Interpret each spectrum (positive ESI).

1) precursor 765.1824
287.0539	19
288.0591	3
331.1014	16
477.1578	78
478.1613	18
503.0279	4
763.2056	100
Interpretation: Composition C32H38NaO20+; not identified further. A better scan would help confirm this. It comes off at 221 s.

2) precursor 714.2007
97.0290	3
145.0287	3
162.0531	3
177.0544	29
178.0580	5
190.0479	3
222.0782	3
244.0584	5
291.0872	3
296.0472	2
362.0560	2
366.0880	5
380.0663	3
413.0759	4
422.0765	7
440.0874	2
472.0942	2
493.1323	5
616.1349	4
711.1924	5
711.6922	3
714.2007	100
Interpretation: Best ion formula, uncertain: C32H37NNaO16+. Another ion of the same compound would help confirm this. It comes off at 230 s.
Peak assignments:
- 714.2007 C32H37NNaO16+ precursor
- 472.0942 C15H22NO16+
- 291.0872 C15H15O6+
- 244.0584 C11H11NNaO4+
- 190.0479 C8H9NNaO3+
- 177.0544 C10H9O3+
- 162.0531 C7H9NNaO2+
- 145.0287 C9H5O2+
- 97.0290 C5H5O2+

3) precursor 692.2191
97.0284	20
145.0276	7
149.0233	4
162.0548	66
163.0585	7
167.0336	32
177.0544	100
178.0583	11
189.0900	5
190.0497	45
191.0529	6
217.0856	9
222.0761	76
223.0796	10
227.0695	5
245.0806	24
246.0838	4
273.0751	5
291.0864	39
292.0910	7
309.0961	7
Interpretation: Best ion formula, uncertain: C32H38NO16+. It comes off at 231 s.
Peak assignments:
- 309.0961 C15H17O7+
- 291.0864 C15H15O6+
- 273.0751 C15H13O5+
- 245.0806 C14H13O4+
- 227.0695 C14H11O3+
- 222.0761 C11H12NO4+
- 217.0856 C13H13O3+
- 190.0497 C10H8NO3+
- 189.0900 C12H13O2+
- 177.0544 C10H9O3+
- 167.0336 C8H7O4+
- 162.0548 C9H8NO2+
- 149.0233 C8H5O3+
- 145.0276 C9H5O2+
- 97.0284 C5H5O2+

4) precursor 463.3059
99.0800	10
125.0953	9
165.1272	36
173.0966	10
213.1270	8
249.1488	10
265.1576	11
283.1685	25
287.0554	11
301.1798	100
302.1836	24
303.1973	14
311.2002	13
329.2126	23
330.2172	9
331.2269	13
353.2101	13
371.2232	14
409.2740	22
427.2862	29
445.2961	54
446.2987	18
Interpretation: Tentatively Ecdysterone, CC(C)(O)CCC(O)C(C)(O)C1CCC2(O)C3=CC(=O)C4CC(O)C(O)CC4(C)C3CCC12C or a related isomer (C27H44O7, [M+H-H2O]+). Class: Steroids and steroid derivatives. It comes off at 233 s.
Possible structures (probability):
- CC(C)(O)CCC(O)C(C)(O)C1CCC2C3=CC(=O)C4CC(O)C(O)CC4(C)C3=CCC21C as [M+H]+ (0.05)
- CC(C)(O)CCC(O)C(C)(O)C1CCC23CC12CCC1C3=CC(=O)C2CC(O)C(O)CC21C as [M+H]+ (0.03)
- Ecdysterone, CC(C)(O)CCC(O)C(C)(O)C1CCC2(O)C3=CC(=O)C4CC(O)C(O)CC4(C)C3CCC12C as [M+H-H2O]+ (0.03)
- none of these (0.89)
Peak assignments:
- 445.2961 C27H41O5+ loss of H2O
- 409.2740 C27H37O3+ loss of 3 H2O
- 331.2269 C21H31O3+ loss of C6H12O3
- 301.1798 C19H25O3+ loss of C8H18O3
- 249.1488 C15H21O3+
- 213.1270 C15H17O+
- 173.0966 C12H13O+
- 165.1272 C11H17O+
- 125.0953 C8H13O+
- 99.0800 C6H11O+

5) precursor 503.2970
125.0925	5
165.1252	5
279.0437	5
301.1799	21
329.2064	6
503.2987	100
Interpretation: Tentatively Ecdysterone, CC(C)(O)CCC(O)C(C)(O)C1CCC2(O)C3=CC(=O)C4CC(O)C(O)CC4(C)C3CCC12C or a related isomer (C27H44O7, [M+Na]+). Class: Steroids and steroid derivatives. Another ion of the same compound would help confirm this. It comes off at 238 s.
Peak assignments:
- 503.2987 C27H44NaO7+ precursor
- 301.1799 C19H25O3+
- 165.1252 C9H18NaO+

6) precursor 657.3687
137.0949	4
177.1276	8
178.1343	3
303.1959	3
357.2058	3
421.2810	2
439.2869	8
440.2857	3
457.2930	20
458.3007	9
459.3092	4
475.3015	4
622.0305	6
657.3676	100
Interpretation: Best ion formula, uncertain: C28H58NaO15+. Another ion of the same compound would help confirm this. It comes off at 239 s.

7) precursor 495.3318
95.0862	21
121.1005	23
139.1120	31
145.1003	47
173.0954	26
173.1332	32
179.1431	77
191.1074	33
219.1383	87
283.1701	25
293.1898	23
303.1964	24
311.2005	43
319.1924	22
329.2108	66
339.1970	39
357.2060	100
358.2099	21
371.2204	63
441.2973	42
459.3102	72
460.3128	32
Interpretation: Tentatively CC(CC(O)C(C)(O)C1CCC2(O)C3=C(CCC12C)C1(C)CC(O)C(O)CC1C(=O)C3)C(C)(C)O (C28H46O7, [M+H]+). It comes off at 244 s.

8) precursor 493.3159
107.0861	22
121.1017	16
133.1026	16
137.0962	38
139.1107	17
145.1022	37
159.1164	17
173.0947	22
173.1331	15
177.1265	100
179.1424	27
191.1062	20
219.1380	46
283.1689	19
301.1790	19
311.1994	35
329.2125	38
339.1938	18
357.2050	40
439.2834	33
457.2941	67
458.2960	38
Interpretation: Likely formula C28H44O7 ([M+H]+, ion C28H45O7+). Class: Steroids and steroid derivatives. It comes off at 250 s.
Possible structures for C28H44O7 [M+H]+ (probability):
- 24(28)-Dehydromakisterone, C=C(CC(O)C(C)(O)C1CCC2(O)C3=CC(=O)C4CC(O)C(O)CC4(C)C3CCC12C)C(C)(C)O (0.21)
- CC(CO)=C(C)CC(O)C(C)(O)C1CCC2(O)C3=CC(=O)C4CC(O)C(O)CC4(C)C3CCC12C (0.16)
- none of these (0.63)
Peak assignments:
- 457.2941 C28H41O5+ loss of 2 H2O
- 439.2834 C28H39O4+ loss of 3 H2O
- 301.1790 C19H25O3+ loss of C9H20O4
- 219.1380 C14H19O2+
- 191.1062 C12H15O2+
- 179.1424 C12H19O+
- 177.1265 C12H17O+
- 173.1331 C13H17+
- 159.1164 C12H15+
- 139.1107 C9H15O+
- 137.0962 C9H13O+
- 121.1017 C9H13+
- 107.0861 C8H11+

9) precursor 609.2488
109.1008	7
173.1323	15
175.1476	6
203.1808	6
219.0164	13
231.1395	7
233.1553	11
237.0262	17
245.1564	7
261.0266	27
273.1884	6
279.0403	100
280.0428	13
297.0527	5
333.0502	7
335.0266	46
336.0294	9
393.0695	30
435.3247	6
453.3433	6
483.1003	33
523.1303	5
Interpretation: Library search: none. No formula scored well. Small ions: 173.1323 C13H17+, 109.1008 C8H13+. It comes off at 264 s.

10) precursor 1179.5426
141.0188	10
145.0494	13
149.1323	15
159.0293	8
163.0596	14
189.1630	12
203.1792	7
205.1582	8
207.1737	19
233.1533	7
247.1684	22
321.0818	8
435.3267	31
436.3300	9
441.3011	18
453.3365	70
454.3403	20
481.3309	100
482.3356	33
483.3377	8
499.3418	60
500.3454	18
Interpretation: Likely formula C55H86O27 ([M+H]+, ion C55H87O27+). It comes off at 265 s.
Peak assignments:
- 499.3418 C31H47O5+
- 481.3309 C31H45O4+
- 453.3365 C30H45O3+
- 441.3011 C28H41O4+
- 435.3267 C30H43O2+
- 321.0818 C12H17O10+
- 247.1684 C16H23O2+
- 233.1533 C15H21O2+
- 207.1737 C14H23O+
- 205.1582 C14H21O+
- 203.1792 C15H23+
- 189.1630 C14H21+
- 163.0596 C6H11O5+
- 159.0293 C6H7O5+
- 149.1323 C11H17+
- 145.0494 C6H9O4+
- 141.0188 C6H5O4+

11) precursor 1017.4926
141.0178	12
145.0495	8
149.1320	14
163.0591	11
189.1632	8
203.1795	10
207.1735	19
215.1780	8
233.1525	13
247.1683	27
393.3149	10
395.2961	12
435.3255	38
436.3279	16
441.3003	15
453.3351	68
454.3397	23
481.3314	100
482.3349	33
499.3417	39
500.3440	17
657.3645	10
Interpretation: Likely formula C49H76O22 ([M+H]+, ion C49H77O22+). It comes off at 265 s.
Possible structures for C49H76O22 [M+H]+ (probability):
- COC(=O)C1(C)CCC2(C(=O)OC3OC(CO)C(O)C(O)C3O)CCC3(C)C(=CCC4C5(C)CCC(OC6OC(C(=O)O)C(O)C(OC7OC(CO)C(O)C(O)C7O)C6O)C(C)(CO)C5CCC43C)C2C1 (in silico) (0.07)
- COC(=O)C1(C)CCC2(C(=O)OC3OC(CO)C(O)C(O)C3O)CCC3(C)C(=CCC4C5(C)CCC(OC6OC(C(=O)O)C(O)C(O)C6OC6OC(CO)C(O)C(O)C6O)C(C)(CO)C5CCC43C)C2C1 (in silico) (0.06)
- none of these (0.87)
Peak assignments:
- 657.3645 C37H53O10+
- 499.3417 C31H47O5+
- 481.3314 C31H45O4+
- 453.3351 C30H45O3+
- 441.3003 C28H41O4+
- 435.3255 C30H43O2+
- 393.3149 C28H41O+
- 247.1683 C16H23O2+
- 233.1525 C15H21O2+
- 207.1735 C14H23O+
- 203.1795 C15H23+
- 189.1632 C14H21+
- 163.0591 C6H11O5+
- 149.1320 C11H17+
- 145.0495 C6H9O4+
- 141.0178 C6H5O4+

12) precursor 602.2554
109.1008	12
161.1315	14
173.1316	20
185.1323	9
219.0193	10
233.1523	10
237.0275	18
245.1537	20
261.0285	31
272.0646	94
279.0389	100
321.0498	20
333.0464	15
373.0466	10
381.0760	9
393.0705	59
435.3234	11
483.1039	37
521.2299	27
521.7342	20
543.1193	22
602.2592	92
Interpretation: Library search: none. No formula scored well. Small ions: 173.1316 C13H17+, 109.1008 C8H13+. It comes off at 266 s.

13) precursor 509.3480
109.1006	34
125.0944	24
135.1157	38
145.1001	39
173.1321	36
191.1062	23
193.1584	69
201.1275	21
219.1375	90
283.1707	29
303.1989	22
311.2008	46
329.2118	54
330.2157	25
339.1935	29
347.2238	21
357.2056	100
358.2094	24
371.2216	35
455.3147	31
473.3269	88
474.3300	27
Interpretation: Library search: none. No formula scored well. Neutral losses: 2 H2O to 473.3269, 3 H2O to 455.3147. Small ions: 173.1321 C13H17+, 109.1006 C8H13+. It comes off at 269 s.

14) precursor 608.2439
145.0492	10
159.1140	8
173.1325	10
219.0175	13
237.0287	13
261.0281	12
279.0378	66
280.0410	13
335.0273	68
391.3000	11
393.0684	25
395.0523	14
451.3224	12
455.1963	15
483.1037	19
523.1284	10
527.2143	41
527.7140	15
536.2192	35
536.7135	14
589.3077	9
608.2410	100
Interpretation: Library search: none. No formula scored well. Small ions: 173.1325 C13H17+. It comes off at 271 s.

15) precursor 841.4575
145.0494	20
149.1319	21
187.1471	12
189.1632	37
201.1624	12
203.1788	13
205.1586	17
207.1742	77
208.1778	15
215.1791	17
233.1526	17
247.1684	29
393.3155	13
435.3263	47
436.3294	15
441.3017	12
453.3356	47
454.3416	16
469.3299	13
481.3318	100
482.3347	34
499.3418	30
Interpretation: Tentatively COC(=O)C1(C)CCC2(C(=O)OC3OC(CO)C(O)C(O)C3O)CCC3(C)C(=CCC4C5(C)CCC(OC6OC(CO)C(O)C(O)C6O)C(C)(CO)C5CCC43C)C2C1 or a related isomer (C43H68O16, [M+H]+). Class: Prenol lipids. It comes off at 274 s.
Possible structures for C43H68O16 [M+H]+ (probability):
- COC(=O)C1(C)CCC2(C(=O)OC3OC(CO)C(O)C(O)C3O)CCC3(C)C(=CCC4C5(C)CCC(OC6OC(CO)C(O)C(O)C6O)C(C)(CO)C5CCC43C)C2C1 (0.25)
- CC(=O)C12CCC(C)(C)CC1C1=CCC3C4(C)CC(O)C(OC5OC(CO)C(O)C(O)C5OC5OC(CO)C(O)C(O)C5O)C(C)(C(=O)O)C4CCC3(C)C1(CO)CC2 (0.04)
- none of these (0.71)
Peak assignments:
- 499.3418 C31H47O5+
- 481.3318 C31H45O4+
- 469.3299 C30H45O4+
- 453.3356 C30H45O3+
- 435.3263 C30H43O2+
- 393.3155 C28H41O+
- 247.1684 C16H23O2+
- 233.1526 C15H21O2+
- 215.1791 C16H23+
- 207.1742 C14H23O+
- 205.1586 C14H21O+
- 203.1788 C15H23+
- 189.1632 C14H21+
- 187.1471 C14H19+
- 149.1319 C11H17+
- 145.0494 C6H9O4+

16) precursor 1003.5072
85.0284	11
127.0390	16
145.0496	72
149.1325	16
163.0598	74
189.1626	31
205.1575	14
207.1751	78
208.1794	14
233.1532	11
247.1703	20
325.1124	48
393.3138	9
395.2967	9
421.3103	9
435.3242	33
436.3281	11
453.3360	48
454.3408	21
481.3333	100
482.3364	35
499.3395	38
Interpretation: Composition C49H79O21+; not identified further. It comes off at 279 s.
Peak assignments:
- 499.3395 C31H47O5+
- 453.3360 C30H45O3+
- 435.3242 C30H43O2+
- 421.3103 C29H41O2+
- 393.3138 C28H41O+
- 325.1124 C12H21O10+
- 233.1532 C15H21O2+
- 205.1575 C14H21O+
- 189.1626 C14H21+
- 163.0598 C6H11O5+
- 149.1325 C11H17+
- 145.0496 C6H9O4+
- 127.0390 C6H7O3+
- 85.0284 C4H5O2+

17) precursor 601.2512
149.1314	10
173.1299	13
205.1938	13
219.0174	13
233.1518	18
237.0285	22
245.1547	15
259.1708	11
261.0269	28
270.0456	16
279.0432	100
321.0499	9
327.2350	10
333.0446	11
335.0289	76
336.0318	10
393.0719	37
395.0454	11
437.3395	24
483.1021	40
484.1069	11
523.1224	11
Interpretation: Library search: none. No formula scored well. It comes off at 284 s.

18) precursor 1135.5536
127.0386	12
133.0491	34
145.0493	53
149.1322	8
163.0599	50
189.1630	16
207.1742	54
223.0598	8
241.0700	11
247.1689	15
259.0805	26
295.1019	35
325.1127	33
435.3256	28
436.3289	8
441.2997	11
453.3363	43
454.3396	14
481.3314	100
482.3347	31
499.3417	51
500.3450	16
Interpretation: Tentatively COC(=O)C1(C)CCC2(C(=O)OC3OC(CO)C(O)C(O)C3O)CCC3(C)C(=CCC4C5(C)CCC(OC6OCC(O)C(OC7OC(CO)C(O)C(O)C7OC7OC(CO)C(O)C(O)C7O)C6O)C(C)(CO)C5CCC43C)C2C1 or a related isomer (C54H86O25, [M+H]+). Class: Prenol lipids. It comes off at 285 s.
Peak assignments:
- 499.3417 C31H47O5+
- 481.3314 C31H45O4+
- 453.3363 C30H45O3+
- 441.2997 C28H41O4+
- 435.3256 C30H43O2+
- 325.1127 C12H21O10+
- 295.1019 C11H19O9+
- 259.0805 C11H15O7+
- 247.1689 C16H23O2+
- 241.0700 C11H13O6+
- 223.0598 C11H11O5+
- 207.1742 C14H23O+
- 189.1630 C14H21+
- 163.0599 C6H11O5+
- 149.1322 C11H17+
- 145.0493 C6H9O4+
- 133.0491 C5H9O4+
- 127.0386 C6H7O3+

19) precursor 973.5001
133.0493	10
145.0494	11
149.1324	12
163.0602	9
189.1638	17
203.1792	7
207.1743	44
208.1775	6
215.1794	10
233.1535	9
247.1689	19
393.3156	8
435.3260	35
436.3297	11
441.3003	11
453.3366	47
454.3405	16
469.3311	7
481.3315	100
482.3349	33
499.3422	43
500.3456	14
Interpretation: Tentatively COC(=O)C1(C)CCC2(C(=O)OC3OC(CO)C(O)C(O)C3O)CCC3(C)C(=CCC4C5(C)CCC(OC6OCC(O)C(OC7OC(CO)C(O)C(O)C7O)C6O)C(C)(CO)C5CCC43C)C2C1 or a related isomer (C48H76O20, [M+H]+). It comes off at 287 s.
Possible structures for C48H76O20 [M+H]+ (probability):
- Esculentoside L, COC(=O)C1(C)CCC2(C(=O)OC3OC(CO)C(O)C(O)C3O)CCC3(C)C(=CCC4C5(C)CCC(OC6OCC(OC7OC(CO)C(O)C(O)C7O)C(O)C6O)C(C)(CO)C5CCC43C)C2C1 (0.15)
- COC(=O)C1(C)CCC2(C(=O)OC3OC(CO)C(O)C(O)C3O)CCC3(C)C(=CCC4C5(C)CCC(OC6OCC(O)C(OC7OC(CO)C(O)C(O)C7O)C6O)C(C)(CO)C5CCC43C)C2C1 (0.03)
- COC(=O)C1(C)CCC2(C(=O)OC3OC(CO)C(O)C(O)C3O)CCC3(C)C(=CCC4C5(C)CCC(OC6OCC(O)C(O)C6OC6OC(CO)C(O)C(O)C6O)C(C)(CO)C5CCC43C)C2C1 (0.03)
- none of these (0.79)
Peak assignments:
- 499.3422 C31H47O5+
- 481.3315 C31H45O4+
- 469.3311 C30H45O4+
- 453.3366 C30H45O3+
- 441.3003 C28H41O4+
- 435.3260 C30H43O2+
- 393.3156 C28H41O+
- 247.1689 C16H23O2+
- 233.1535 C15H21O2+
- 215.1794 C16H23+
- 207.1743 C14H23O+
- 203.1792 C15H23+
- 189.1638 C14H21+
- 163.0602 C6H11O5+
- 149.1324 C11H17+
- 145.0494 C6H9O4+
- 133.0493 C5H9O4+

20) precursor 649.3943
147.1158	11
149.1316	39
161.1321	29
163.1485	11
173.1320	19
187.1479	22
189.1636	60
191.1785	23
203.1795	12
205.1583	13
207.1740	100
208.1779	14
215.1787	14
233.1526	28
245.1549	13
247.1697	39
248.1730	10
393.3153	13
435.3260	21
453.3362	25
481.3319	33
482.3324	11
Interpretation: Best ion formula, uncertain: C36H57O10+. A better scan would help confirm this. It comes off at 299 s.
Peak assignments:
- 481.3319 C31H45O4+ loss of C5H12O6
- 453.3362 C30H45O3+ loss of C6H12O7
- 435.3260 C30H43O2+
- 393.3153 C28H41O+
- 247.1697 C16H23O2+
- 233.1526 C15H21O2+
- 215.1787 C16H23+
- 207.1740 C14H23O+
- 205.1583 C14H21O+
- 203.1795 C15H23+
- 191.1785 C14H23+
- 189.1636 C14H21+
- 187.1479 C14H19+
- 173.1320 C13H17+
- 163.1485 C12H19+
- 161.1321 C12H17+
- 149.1316 C11H17+
- 147.1158 C11H15+

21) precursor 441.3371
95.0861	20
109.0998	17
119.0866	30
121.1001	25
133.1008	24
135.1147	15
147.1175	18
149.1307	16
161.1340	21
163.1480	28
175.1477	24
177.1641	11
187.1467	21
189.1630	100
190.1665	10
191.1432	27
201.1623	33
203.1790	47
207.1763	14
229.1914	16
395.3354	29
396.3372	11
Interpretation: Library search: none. No formula scored well. Small ions: 163.1480 C12H19+, 133.1008 C10H13+, 95.0861 C7H11+. It comes off at 307 s.

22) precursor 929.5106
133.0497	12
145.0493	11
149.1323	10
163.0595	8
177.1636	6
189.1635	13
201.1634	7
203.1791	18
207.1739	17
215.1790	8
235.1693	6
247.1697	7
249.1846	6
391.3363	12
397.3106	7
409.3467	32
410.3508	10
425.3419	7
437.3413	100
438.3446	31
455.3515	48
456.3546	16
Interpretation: Likely formula C47H76O18 ([M+H]+, ion C47H77O18+). It comes off at 311 s.
Possible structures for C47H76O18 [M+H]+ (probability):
- Medicoside F, CC1(C)CCC2(C(=O)OC3OC(CO)C(O)C(O)C3O)CCC3(C)C(=CCC4C5(C)CCC(OC6OCC(O)C(O)C6OC6OC(CO)C(O)C(O)C6O)C(C)(CO)C5CCC43C)C2C1 (0.04)
- CC1(C)CCC2(C(=O)O)CCC3(C)C(=CCC4C5(C)CCC(OC6OCC(O)C(O)C6OC6OC(CO)C(O)C(OC7OC(CO)C(O)C(O)C7O)C6O)C(C)(CO)C5CCC43C)C2C1 (0.04)
- CC1(C)CCC2(C(=O)O)CCC3(C)C(=CCC4C5(C)CCC(OC6OCC(OC7OC(CO)C(OC8OC(CO)C(O)C(O)C8O)C(O)C7O)C(O)C6O)C(C)(CO)C5CCC43C)C2C1 (0.04)
- none of these (0.88)
Peak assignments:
- 455.3515 C30H47O3+
- 437.3413 C30H45O2+
- 425.3419 C29H45O2+
- 409.3467 C29H45O+
- 397.3106 C27H41O2+
- 391.3363 C29H43+
- 249.1846 C16H25O2+
- 247.1697 C16H23O2+
- 235.1693 C15H23O2+
- 215.1790 C16H23+
- 207.1739 C14H23O+
- 203.1791 C15H23+
- 201.1634 C15H21+
- 189.1635 C14H21+
- 177.1636 C13H21+
- 163.0595 C6H11O5+
- 149.1323 C11H17+
- 145.0493 C6H9O4+
- 133.0497 C5H9O4+

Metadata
Source given for the study: food metagenome
Instrument: maXis
Material: food
Method: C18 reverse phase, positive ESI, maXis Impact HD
Extract: ethanol-water
Dataset: GFOP - Food - Plate1-26;28
Accession: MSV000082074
